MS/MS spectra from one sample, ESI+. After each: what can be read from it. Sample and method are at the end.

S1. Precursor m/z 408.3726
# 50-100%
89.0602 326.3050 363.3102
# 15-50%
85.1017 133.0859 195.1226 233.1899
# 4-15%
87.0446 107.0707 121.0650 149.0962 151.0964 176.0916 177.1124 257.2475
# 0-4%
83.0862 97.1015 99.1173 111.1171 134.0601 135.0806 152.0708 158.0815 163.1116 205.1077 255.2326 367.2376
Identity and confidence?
Fragments with one fitting formula: 149.0962 C10H13O+, 133.0859 C6H13O3+, 107.0707 C4H11O3+, 89.0602 C4H9O2+, 87.0446 C4H7O2+, 85.1017 C6H13+. No confident formula. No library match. Eluted at 7.1 min.

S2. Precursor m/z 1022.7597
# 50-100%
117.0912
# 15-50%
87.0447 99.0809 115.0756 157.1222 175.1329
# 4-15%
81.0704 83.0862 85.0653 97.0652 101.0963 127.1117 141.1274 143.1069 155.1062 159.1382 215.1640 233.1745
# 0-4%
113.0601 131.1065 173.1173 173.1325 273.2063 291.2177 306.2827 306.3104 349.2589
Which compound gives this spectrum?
[M+NH4]+ of C51H104O18; best candidate, uncertain: CC(O)COC(C)COC(C)COC(C)COC(C)COC(C)COC(C)COC(C)COC(C)COC(C)COC(C)COC(C)COC(C)COC(C)COC(C)COC(C)COC(C)CO. Confidence 0.58. Eluted at 7.1 min.
Peak assignments: 81.0704 C6H9+; 83.0862 C6H11+; 85.0653 C5H9O+; 87.0447 C4H7O2+; 97.0652 C6H9O+; 99.0809 C6H11O+; 101.0963 C6H13O+; 115.0756 C6H11O2+; 117.0912 C6H13O2+; 127.1117 C8H15O+; 141.1274 C9H17O+; 143.1069 C8H15O2+; 155.1062 C9H15O2+; 157.1222 C9H17O2+; 159.1382 C9H19O2+; 175.1329 C9H19O3+; 215.1640 C12H23O3+; 233.1745 C12H25O4+
Ranked candidates for C51H104O18 [M+NH4]+: 0.58 CC(O)COC(C)COC(C)COC(C)COC(C)COC(C)COC(C)COC(C)COC(C)COC(C)COC(C)COC(C)COC(C)COC(C)COC(C)COC(C)COC(C)CO; 0.42 not listed

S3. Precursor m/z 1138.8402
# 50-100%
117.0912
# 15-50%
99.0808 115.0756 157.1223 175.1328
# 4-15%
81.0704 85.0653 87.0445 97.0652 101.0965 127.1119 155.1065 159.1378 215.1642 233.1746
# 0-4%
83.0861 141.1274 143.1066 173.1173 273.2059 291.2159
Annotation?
[M+NH4]+ of C57H116O20; best candidate, uncertain: CC(O)COC(C)COC(C)COC(C)COC(C)COC(C)COC(C)COC(C)COC(C)COC(C)COC(C)COC(C)COC(C)COC(C)COC(C)COC(C)COC(C)COC(C)COC(C)CO. Confidence 0.61. Eluted at 7.3 min.
Peak assignments: 81.0704 C6H9+; 85.0653 C5H9O+; 87.0445 C4H7O2+; 97.0652 C6H9O+; 99.0808 C6H11O+; 101.0965 C6H13O+; 115.0756 C6H11O2+; 117.0912 C6H13O2+; 127.1119 C8H15O+; 155.1065 C9H15O2+; 157.1223 C9H17O2+; 159.1378 C9H19O2+; 175.1328 C9H19O3+; 215.1642 C12H23O3+; 233.1746 C12H25O4+
Ranked candidates for C57H116O20 [M+NH4]+: 0.61 CC(O)COC(C)COC(C)COC(C)COC(C)COC(C)COC(C)COC(C)COC(C)COC(C)COC(C)COC(C)COC(C)COC(C)COC(C)COC(C)COC(C)COC(C)COC(C)CO; 0.39 not listed

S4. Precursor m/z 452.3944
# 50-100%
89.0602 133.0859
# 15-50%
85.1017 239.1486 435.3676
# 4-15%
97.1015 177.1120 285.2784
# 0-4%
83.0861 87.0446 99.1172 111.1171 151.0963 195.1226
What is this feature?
[M+NH4]+ of C24H50O6; a weak lead is CCCCCCCCCCCCCCOCCOCCOCCOCCOCCO or something close to it. Likely class: Organooxygen compounds. Confidence 0.54. Eluted at 7.3 min.
Peak assignments: 85.1017 C6H13+; 97.1015 C7H13+; 239.1486 C10H23O6+; 435.3676 C24H51O6+ (loss of NH3)
Ranked candidates for C24H50O6 [M+NH4]+: 0.54 CCCCCCCCCCCCCCOCCOCCOCCOCCOCCO; 0.46 not listed

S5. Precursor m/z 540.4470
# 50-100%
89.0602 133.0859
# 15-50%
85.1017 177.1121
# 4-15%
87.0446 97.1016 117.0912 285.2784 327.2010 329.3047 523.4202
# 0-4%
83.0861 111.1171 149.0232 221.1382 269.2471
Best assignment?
[M+NH4]+ of C28H58O8; a weak lead is CCCCCCCCCCCCCCOCCOCCOCCOCCOCCOCCOCCO or something close to it. Likely class: Organooxygen compounds. Confidence 0.53. Eluted at 7.3 min.
Peak assignments: 85.1017 C6H13+; 87.0446 C4H7O2+; 97.1016 C7H13+; 117.0912 C6H13O2+; 285.2784 C18H37O2+; 327.2010 C14H31O8+; 523.4202 C28H59O8+ (loss of NH3)
Ranked candidates for C28H58O8 [M+NH4]+: 0.53 CCCCCCCCCCCCCCOCCOCCOCCOCCOCCOCCOCCO; 0.47 not listed

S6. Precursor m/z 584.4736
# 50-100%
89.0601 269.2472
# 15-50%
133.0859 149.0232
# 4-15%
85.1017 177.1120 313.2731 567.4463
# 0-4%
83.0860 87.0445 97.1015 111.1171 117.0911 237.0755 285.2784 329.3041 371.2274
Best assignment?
Tentative composition C30H66NO9+. The call may need more than this one scan. Confidence 0.64. Eluted at 7.3 min.
Peak assignments: 85.1017 C6H13+; 89.0601 C4H9O2+; 133.0859 C6H13O3+; 149.0232 C8H5O3+; 177.1120 C8H17O4+; 269.2472 C17H33O2+; 313.2731 C19H37O3+; 567.4463 C30H63O9+ (loss of NH3)
Ranked candidates for C30H62O9 [M+NH4]+: 0.12 CCCCCCCCCCOCC(C)OCC(C)OCC(C)OCC(C)OCCOCCOCCOCCO (in silico); 0.88 not listed

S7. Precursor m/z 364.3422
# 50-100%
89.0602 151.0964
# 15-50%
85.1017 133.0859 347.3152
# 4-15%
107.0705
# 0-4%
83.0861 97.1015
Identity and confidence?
[M+NH4]+ of C20H42O4; a weak lead is 2-[2-(2-tetradecoxyethoxy)ethoxy]ethanol, CCCCCCCCCCCCCCOCCOCCOCCO or something close to it. Likely class: Organooxygen compounds. Confidence 0.61. Eluted at 7.3 min.
Peak assignments: 85.1017 C6H13+; 107.0705 C4H11O3+; 151.0964 C6H15O4+; 347.3152 C20H43O4+ (loss of NH3)
Ranked candidates for C20H42O4 [M+NH4]+: 0.61 2-[2-(2-tetradecoxyethoxy)ethoxy]ethanol, CCCCCCCCCCCCCCOCCOCCOCCO; 0.39 not listed

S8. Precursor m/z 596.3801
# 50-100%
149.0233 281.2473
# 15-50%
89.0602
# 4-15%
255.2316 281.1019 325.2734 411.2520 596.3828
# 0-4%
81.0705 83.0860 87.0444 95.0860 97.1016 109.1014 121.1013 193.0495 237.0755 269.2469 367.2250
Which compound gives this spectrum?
Candidate ion formulas, none certain: C32H54NO9+, score 0.70. Top candidate: [M+NH4]+ of C32H50O9. Assuming C32H54NO9+: fragments: 325.2734 C20H37O3+, 281.2473 C18H33O2+, 281.1019 C14H17O6+, 255.2316 C16H31O2+, 149.0233 C8H5O3+. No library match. Eluted at 7.3 min.

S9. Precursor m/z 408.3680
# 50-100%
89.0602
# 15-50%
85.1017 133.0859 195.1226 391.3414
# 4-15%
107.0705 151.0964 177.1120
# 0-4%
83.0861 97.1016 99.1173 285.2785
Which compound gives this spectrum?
[M+NH4]+ of C22H46O5; a weak lead is 2-[2-[2-(2-tetradecoxyethoxy)ethoxy]ethoxy]ethanol, CCCCCCCCCCCCCCOCCOCCOCCOCCO or something close to it. Likely class: Organooxygen compounds. Confidence 0.69. Eluted at 7.3 min.
Peak assignments: 85.1017 C6H13+; 107.0705 C4H11O3+; 151.0964 C6H15O4+; 195.1226 C8H19O5+; 391.3414 C22H47O5+ (loss of NH3)
Ranked candidates for C22H46O5 [M+NH4]+: 0.69 2-[2-[2-(2-tetradecoxyethoxy)ethoxy]ethoxy]ethanol, CCCCCCCCCCCCCCOCCOCCOCCOCCO; 0.31 not listed

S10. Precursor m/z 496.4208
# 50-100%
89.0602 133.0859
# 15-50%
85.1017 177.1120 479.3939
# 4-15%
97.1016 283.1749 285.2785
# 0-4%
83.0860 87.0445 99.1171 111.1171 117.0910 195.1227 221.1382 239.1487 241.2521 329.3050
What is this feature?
[M+NH4]+ of C26H54O7; a weak lead is 3,6,9,12,15,18-Hexaoxadotriacontan-1-ol, CCCCCCCCCCCCCCOCCOCCOCCOCCOCCOCCO or something close to it. Likely class: Organooxygen compounds. Confidence 0.59. Eluted at 7.3 min.
Peak assignments: 85.1017 C6H13+; 97.1016 C7H13+; 283.1749 C12H27O7+; 479.3939 C26H55O7+ (loss of NH3)
Ranked candidates for C26H54O7 [M+NH4]+: 0.59 3,6,9,12,15,18-Hexaoxadotriacontan-1-ol, CCCCCCCCCCCCCCOCCOCCOCCOCCOCCOCCO; 0.41 not listed

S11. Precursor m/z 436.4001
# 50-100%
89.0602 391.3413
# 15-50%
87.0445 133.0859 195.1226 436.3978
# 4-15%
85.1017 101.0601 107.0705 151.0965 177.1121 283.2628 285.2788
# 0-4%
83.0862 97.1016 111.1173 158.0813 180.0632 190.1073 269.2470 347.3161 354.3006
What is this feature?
[M+NH4]+ of C24H50O5; a weak lead is 2-[2-[2-(2-hexadecoxyethoxy)ethoxy]ethoxy]ethanol, CCCCCCCCCCCCCCCCOCCOCCOCCOCCO or something close to it. Likely class: Organooxygen compounds. Confidence 0.60. Eluted at 7.4 min.
Peak assignments: 85.1017 C6H13+; 87.0445 C4H7O2+; 101.0601 C5H9O2+; 107.0705 C4H11O3+; 151.0965 C6H15O4+; 195.1226 C8H19O5+; 391.3413 C22H47O5+ (loss of C2H7N); 436.3978 precursor
Ranked candidates for C24H50O5 [M+NH4]+: 0.60 2-[2-[2-(2-hexadecoxyethoxy)ethoxy]ethoxy]ethanol, CCCCCCCCCCCCCCCCOCCOCCOCCOCCO; 0.40 not listed

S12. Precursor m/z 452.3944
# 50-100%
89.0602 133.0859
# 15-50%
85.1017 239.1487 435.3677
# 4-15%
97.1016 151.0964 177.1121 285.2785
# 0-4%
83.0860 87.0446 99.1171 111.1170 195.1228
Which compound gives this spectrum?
[M+NH4]+ of C24H50O6; a weak lead is CCCCCCCCCCCCCCOCCOCCOCCOCCOCCO or something close to it. Likely class: Organooxygen compounds. Confidence 0.54. Eluted at 7.4 min.
Peak assignments: 85.1017 C6H13+; 97.1016 C7H13+; 151.0964 C6H15O4+; 239.1487 C10H23O6+; 435.3677 C24H51O6+ (loss of NH3)
Ranked candidates for C24H50O6 [M+NH4]+: 0.54 CCCCCCCCCCCCCCOCCOCCOCCOCCOCCO; 0.46 not listed

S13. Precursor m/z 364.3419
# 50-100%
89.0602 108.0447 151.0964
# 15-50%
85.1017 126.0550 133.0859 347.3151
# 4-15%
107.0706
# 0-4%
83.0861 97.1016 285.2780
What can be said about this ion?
[M+NH4]+ of C20H42O4; a weak lead is 2-[2-(2-tetradecoxyethoxy)ethoxy]ethanol, CCCCCCCCCCCCCCOCCOCCOCCO or something close to it. Likely class: Organooxygen compounds. Confidence 0.58. Eluted at 7.4 min.
Peak assignments: 85.1017 C6H13+; 107.0706 C4H11O3+; 151.0964 C6H15O4+; 347.3151 C20H43O4+ (loss of NH3)
Ranked candidates for C20H42O4 [M+NH4]+: 0.58 2-[2-(2-tetradecoxyethoxy)ethoxy]ethanol, CCCCCCCCCCCCCCOCCOCCOCCO; 0.42 not listed

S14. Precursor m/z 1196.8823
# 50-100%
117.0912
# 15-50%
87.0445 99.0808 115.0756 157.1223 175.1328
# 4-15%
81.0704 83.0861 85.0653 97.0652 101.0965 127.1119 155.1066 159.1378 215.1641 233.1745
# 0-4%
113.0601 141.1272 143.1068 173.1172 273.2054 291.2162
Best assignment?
[M+NH4]+ of C60H122O21; best candidate, uncertain: CC(O)COC(C)COC(C)COC(C)COC(C)COC(C)COC(C)COC(C)COC(C)COC(C)COC(C)COC(C)COC(C)COC(C)COC(C)COC(C)COC(C)COC(C)COC(C)COC(C)CO. Confidence 0.65. Eluted at 7.4 min.
Peak assignments: 81.0704 C6H9+; 83.0861 C6H11+; 85.0653 C5H9O+; 87.0445 C4H7O2+; 97.0652 C6H9O+; 99.0808 C6H11O+; 101.0965 C6H13O+; 115.0756 C6H11O2+; 117.0912 C6H13O2+; 127.1119 C8H15O+; 155.1066 C9H15O2+; 157.1223 C9H17O2+; 159.1378 C9H19O2+; 175.1328 C9H19O3+; 215.1641 C12H23O3+; 233.1745 C12H25O4+
Ranked candidates for C60H122O21 [M+NH4]+: 0.65 CC(O)COC(C)COC(C)COC(C)COC(C)COC(C)COC(C)COC(C)COC(C)COC(C)COC(C)COC(C)COC(C)COC(C)COC(C)COC(C)COC(C)COC(C)COC(C)COC(C)CO; 0.35 not listed

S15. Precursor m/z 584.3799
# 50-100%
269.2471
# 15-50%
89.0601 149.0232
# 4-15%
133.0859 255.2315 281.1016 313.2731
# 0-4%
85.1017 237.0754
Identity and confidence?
Fragments with one fitting formula: 133.0859 C6H13O3+, 89.0601 C4H9O2+. No confident formula. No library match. Eluted at 7.4 min.

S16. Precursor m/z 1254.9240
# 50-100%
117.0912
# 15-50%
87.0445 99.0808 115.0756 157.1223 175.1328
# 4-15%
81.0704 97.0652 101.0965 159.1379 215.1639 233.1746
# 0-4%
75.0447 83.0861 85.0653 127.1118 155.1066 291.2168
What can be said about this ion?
[M+NH4]+ of C63H128O22, probably CC(O)COC(C)COC(C)COC(C)COC(C)COC(C)COC(C)COC(C)COC(C)COC(C)COC(C)COC(C)COC(C)COC(C)COC(C)COC(C)COC(C)COC(C)COC(C)COC(C)COC(C)CO. Confidence 0.76. Eluted at 7.4 min.
Peak assignments: 81.0704 C6H9+; 87.0445 C4H7O2+; 97.0652 C6H9O+; 99.0808 C6H11O+; 101.0965 C6H13O+; 115.0756 C6H11O2+; 117.0912 C6H13O2+; 157.1223 C9H17O2+; 159.1379 C9H19O2+; 175.1328 C9H19O3+; 215.1639 C12H23O3+; 233.1746 C12H25O4+
Ranked candidates for C63H128O22 [M+NH4]+: 0.76 CC(O)COC(C)COC(C)COC(C)COC(C)COC(C)COC(C)COC(C)COC(C)COC(C)COC(C)COC(C)COC(C)COC(C)COC(C)COC(C)COC(C)COC(C)COC(C)COC(C)COC(C)CO; 0.24 not listed

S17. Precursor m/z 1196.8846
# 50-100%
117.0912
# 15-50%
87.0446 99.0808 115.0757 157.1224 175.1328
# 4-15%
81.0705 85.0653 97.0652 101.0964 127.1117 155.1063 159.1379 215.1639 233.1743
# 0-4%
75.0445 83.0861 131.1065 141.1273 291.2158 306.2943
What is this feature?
[M+NH4]+ of C60H122O21; best candidate, uncertain: CC(O)COC(C)COC(C)COC(C)COC(C)COC(C)COC(C)COC(C)COC(C)COC(C)COC(C)COC(C)COC(C)COC(C)COC(C)COC(C)COC(C)COC(C)COC(C)COC(C)CO. Confidence 0.65. Eluted at 7.4 min.
Peak assignments: 81.0705 C6H9+; 85.0653 C5H9O+; 87.0446 C4H7O2+; 97.0652 C6H9O+; 99.0808 C6H11O+; 101.0964 C6H13O+; 115.0757 C6H11O2+; 117.0912 C6H13O2+; 127.1117 C8H15O+; 155.1063 C9H15O2+; 157.1224 C9H17O2+; 159.1379 C9H19O2+; 175.1328 C9H19O3+; 215.1639 C12H23O3+; 233.1743 C12H25O4+
Ranked candidates for C60H122O21 [M+NH4]+: 0.65 CC(O)COC(C)COC(C)COC(C)COC(C)COC(C)COC(C)COC(C)COC(C)COC(C)COC(C)COC(C)COC(C)COC(C)COC(C)COC(C)COC(C)COC(C)COC(C)COC(C)CO; 0.35 not listed

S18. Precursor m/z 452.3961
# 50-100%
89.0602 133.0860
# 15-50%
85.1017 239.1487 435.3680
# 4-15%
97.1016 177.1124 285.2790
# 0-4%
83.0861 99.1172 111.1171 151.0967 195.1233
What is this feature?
[M+NH4]+ of C24H50O6; a weak lead is CCCCCCCCCCCCCCOCCOCCOCCOCCOCCO or something close to it. Likely class: Organooxygen compounds. Confidence 0.54. Eluted at 7.4 min.
Peak assignments: 85.1017 C6H13+; 97.1016 C7H13+; 239.1487 C10H23O6+; 435.3680 C24H51O6+ (loss of NH3)
Ranked candidates for C24H50O6 [M+NH4]+: 0.54 CCCCCCCCCCCCCCOCCOCCOCCOCCOCCO; 0.46 not listed

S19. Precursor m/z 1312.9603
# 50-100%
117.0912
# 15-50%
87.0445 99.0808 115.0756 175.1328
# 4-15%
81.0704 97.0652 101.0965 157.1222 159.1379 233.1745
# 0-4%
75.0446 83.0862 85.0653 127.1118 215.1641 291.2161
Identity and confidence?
[M+NH4]+ of C66H134O23; best candidate, uncertain: CC(O)COC(C)COC(C)COC(C)COC(C)COC(C)COC(C)COC(C)COC(C)COC(C)COC(C)COC(C)COC(C)COC(C)COC(C)COC(C)COC(C)COC(C)COC(C)COC(C)COC(C)COC(C)CO. Confidence 0.64. Eluted at 7.6 min.
Peak assignments: 81.0704 C6H9+; 87.0445 C4H7O2+; 97.0652 C6H9O+; 99.0808 C6H11O+; 101.0965 C6H13O+; 115.0756 C6H11O2+; 117.0912 C6H13O2+; 157.1222 C9H17O2+; 159.1379 C9H19O2+; 175.1328 C9H19O3+; 233.1745 C12H25O4+
Ranked candidates for C66H134O23 [M+NH4]+: 0.64 CC(O)COC(C)COC(C)COC(C)COC(C)COC(C)COC(C)COC(C)COC(C)COC(C)COC(C)COC(C)COC(C)COC(C)COC(C)COC(C)COC(C)COC(C)COC(C)COC(C)COC(C)COC(C)CO; 0.36 not listed

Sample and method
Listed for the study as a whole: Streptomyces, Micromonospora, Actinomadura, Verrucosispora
MS platform: Q Exactive
Medium: medium A1
Method: Q Exactive, C18, positive mode
Extract: ethyl acetate
Time: 7 days
Material: bacterial culture crude extract
Strain: PTE-006
Title: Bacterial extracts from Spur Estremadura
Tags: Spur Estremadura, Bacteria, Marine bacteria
